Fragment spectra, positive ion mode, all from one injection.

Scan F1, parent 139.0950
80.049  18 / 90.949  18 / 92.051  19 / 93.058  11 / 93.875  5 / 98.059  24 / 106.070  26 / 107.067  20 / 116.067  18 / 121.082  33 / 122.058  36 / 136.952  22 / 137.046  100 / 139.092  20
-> Neutral losses: H2O to 121.082, CH4O to 107.067. RT = 1.8 min

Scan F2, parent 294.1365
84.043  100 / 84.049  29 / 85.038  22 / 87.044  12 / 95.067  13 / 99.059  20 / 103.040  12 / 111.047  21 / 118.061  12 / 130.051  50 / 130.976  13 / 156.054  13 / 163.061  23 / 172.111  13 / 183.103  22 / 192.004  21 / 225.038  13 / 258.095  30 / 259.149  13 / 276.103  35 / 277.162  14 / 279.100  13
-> Tentative composition C15H20NO5+. A better scan would help confirm this. Much of the strong signal is not assigned to this ion. RT = 1.9 min

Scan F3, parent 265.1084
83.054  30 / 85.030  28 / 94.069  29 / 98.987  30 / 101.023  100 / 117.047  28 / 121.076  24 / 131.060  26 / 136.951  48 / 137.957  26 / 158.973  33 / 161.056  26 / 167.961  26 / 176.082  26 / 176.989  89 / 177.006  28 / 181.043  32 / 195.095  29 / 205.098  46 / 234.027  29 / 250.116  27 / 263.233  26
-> Low-mass fragments fit 85.030 C4H5O2+. RT = 2.0 min

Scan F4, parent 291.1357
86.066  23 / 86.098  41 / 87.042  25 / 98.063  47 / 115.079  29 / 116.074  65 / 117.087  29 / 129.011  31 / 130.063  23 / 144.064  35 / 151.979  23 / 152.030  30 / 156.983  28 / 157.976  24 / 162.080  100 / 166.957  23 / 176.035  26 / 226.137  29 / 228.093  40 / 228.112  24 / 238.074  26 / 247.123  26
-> Low-mass fragments fit 86.098 C5H12N+. Often a marker: 86.098 (leucine or isoleucine immonium); isomers are possible. RT = 2.2 min

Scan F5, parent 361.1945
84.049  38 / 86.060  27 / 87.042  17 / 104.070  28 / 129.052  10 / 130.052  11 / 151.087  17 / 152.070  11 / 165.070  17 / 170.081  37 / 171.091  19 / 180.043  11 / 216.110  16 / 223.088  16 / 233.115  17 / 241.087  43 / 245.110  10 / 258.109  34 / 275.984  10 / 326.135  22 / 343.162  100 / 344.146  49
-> Low-mass fragments fit 104.070 C4H10NO2+, 86.060 C4H8NO+. RT = 2.2 min

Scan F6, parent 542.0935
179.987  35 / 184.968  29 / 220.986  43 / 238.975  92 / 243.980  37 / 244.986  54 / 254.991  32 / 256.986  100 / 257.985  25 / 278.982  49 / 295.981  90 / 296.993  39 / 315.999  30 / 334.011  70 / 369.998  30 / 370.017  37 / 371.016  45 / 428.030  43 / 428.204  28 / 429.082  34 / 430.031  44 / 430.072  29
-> No annotation. RT = 2.5 min

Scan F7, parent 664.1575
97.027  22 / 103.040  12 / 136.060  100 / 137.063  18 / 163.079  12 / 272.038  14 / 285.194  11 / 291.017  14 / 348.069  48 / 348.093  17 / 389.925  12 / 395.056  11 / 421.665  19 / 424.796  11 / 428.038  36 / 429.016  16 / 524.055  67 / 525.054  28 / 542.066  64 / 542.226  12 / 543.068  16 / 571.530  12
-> Candidate ion formulas, none certain: C24H35NNaO17S+, score 0.24. RT = 2.5 min

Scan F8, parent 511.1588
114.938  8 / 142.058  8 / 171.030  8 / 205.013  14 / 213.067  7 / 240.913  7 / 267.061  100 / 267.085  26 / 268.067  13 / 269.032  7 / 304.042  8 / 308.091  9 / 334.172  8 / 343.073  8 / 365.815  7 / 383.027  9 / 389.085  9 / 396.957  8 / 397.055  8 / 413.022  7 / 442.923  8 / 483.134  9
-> Candidate ion formulas, none certain: C22H27N2O12+, score 0.09. RT = 2.5 min

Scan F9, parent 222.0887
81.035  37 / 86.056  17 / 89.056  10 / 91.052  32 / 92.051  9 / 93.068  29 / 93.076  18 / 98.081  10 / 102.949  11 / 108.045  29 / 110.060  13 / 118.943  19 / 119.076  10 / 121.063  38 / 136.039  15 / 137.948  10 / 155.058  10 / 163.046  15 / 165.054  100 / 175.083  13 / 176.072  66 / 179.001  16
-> Candidate ion formulas, none certain: C10H12N3O3+, score 0.81. The first would be C10H11N3O3 as [M+H]+. Assuming C10H12N3O3+: assigned ions: 165.054 C9H9O3+, 136.039 C7H6NO2+, 110.060 C6H8NO+, 108.045 C6H6NO+, 92.051 C6H6N+, 91.052 C2H7N2O2+, 81.035 C5H5O+. RT = 2.7 min

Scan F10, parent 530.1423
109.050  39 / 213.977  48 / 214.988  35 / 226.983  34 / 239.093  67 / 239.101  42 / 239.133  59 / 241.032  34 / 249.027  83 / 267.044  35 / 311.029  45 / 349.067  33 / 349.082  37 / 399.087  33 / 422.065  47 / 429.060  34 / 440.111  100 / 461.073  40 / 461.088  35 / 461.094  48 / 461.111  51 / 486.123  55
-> No confident match or formula. RT = 2.7 min

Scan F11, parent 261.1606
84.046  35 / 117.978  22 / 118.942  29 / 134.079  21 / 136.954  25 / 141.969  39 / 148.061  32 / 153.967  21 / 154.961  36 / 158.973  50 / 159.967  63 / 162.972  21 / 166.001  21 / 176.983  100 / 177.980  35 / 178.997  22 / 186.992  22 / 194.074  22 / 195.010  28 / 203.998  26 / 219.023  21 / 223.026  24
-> Low-mass fragments fit 84.046 C4H6NO+. Often a marker: 84.046 (glutamate or glutamine fragment); isomers are possible. RT = 4.3 min

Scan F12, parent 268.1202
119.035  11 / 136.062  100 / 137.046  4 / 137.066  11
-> Candidate ion formulas, none certain: C13H18NO5+, score 0.83. The first would be C13H17NO5 as [M+H]+. Assuming C13H18NO5+: peaks explained: 137.046 C4H9O5+, 136.062 C4H10NO4+, 119.035 C4H7O4+. RT = 4.3 min

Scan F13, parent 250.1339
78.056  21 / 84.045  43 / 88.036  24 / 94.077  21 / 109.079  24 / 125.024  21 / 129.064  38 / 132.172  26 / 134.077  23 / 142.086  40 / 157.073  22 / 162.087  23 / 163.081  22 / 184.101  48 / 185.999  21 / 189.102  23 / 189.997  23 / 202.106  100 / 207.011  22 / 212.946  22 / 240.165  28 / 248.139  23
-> Low-mass fragments fit 84.045 C4H6NO+, 78.056 C2H8NO2+. Often a marker: 84.045 (glutamate or glutamine fragment); isomers are possible. RT = 4.4 min

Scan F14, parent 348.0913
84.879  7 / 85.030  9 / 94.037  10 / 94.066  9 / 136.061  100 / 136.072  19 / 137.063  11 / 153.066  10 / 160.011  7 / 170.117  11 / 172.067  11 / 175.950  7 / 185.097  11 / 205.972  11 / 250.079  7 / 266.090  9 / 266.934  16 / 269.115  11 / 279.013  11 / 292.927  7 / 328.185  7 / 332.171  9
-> Low-mass fragments fit 94.066 C6H8N+, 85.030 C4H5O2+. RT = 4.4 min

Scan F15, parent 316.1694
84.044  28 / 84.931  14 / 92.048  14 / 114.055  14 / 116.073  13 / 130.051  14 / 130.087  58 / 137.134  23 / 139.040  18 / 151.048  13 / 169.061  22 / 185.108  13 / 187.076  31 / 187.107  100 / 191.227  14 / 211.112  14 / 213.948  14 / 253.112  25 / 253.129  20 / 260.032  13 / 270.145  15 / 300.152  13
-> Low-mass fragments fit 137.134 C10H17+. Candidate ion formulas, none certain: C17H22N3O3+, score 0.23. RT = 4.5 min

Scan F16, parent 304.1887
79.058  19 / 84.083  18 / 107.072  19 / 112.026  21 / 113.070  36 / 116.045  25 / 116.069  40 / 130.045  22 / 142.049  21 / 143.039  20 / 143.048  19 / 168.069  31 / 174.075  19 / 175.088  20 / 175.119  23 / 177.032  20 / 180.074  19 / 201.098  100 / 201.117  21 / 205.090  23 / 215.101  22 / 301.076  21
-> Low-mass fragments fit 116.069 C5H10NO2+, 84.083 C5H10N+. Often a marker: 84.083 (lysine or pipecolate immonium); isomers are possible. Candidate ion formulas, none certain: C13H26N3O5+, score 0.11. RT = 4.5 min

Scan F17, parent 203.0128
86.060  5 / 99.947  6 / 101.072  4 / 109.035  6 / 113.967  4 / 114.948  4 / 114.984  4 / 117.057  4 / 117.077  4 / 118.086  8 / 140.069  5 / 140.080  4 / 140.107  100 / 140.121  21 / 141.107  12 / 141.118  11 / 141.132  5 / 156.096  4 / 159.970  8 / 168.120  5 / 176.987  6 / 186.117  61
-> No confident match or formula. RT = 4.8 min

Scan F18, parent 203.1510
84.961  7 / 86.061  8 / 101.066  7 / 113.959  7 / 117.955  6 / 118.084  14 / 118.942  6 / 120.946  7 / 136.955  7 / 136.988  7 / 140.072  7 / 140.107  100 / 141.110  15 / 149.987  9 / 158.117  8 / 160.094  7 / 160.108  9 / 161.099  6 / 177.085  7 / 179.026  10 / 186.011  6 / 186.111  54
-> Low-mass fragments fit 86.061 C4H8NO+. RT = 4.9 min

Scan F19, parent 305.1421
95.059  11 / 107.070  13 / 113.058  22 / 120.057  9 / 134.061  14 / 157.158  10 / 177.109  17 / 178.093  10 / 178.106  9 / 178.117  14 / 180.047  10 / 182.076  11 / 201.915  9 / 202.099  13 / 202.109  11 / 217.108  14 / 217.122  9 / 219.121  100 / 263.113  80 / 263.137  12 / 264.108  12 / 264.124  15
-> Low-mass fragments fit 107.070 C4H11O3+. RT = 5.1 min

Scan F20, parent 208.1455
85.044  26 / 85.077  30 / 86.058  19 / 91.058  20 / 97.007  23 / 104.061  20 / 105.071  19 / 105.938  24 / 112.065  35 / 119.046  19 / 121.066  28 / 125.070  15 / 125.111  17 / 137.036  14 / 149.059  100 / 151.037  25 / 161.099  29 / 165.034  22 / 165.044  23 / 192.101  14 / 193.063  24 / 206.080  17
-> Tentative composition C11H18N3O+. Much of the strong signal is not assigned to this ion. RT = 5.3 min

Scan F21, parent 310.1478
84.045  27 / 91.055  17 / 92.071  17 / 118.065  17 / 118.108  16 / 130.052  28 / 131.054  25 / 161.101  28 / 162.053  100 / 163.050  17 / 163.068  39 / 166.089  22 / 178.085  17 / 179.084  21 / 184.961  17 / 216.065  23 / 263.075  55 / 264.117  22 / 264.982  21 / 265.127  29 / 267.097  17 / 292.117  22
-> Low-mass fragments fit 92.071 C3H10NO2+. RT = 5.3 min

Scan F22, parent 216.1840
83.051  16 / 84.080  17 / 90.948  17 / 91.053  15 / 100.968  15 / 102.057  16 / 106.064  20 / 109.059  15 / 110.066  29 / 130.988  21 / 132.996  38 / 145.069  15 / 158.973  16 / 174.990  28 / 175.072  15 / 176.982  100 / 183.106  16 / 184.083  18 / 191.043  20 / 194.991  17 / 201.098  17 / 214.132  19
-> No annotation. RT = 5.3 min
